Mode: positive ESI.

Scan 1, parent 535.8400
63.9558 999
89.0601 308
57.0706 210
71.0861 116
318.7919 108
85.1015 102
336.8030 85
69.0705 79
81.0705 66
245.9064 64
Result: Likely inorganic or metal-containing ion. This scan alone may not settle the call. (p = 0.78). RT = 10.9 min

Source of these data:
Organism or sample type: Euphorbiaceae
MS platform: Q-Exactive Plus
Preparation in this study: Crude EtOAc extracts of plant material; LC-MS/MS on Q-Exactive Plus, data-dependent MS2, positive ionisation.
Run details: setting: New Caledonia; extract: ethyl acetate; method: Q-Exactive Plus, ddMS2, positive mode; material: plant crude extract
Title: New Caledonian Euphorbiaceae part2
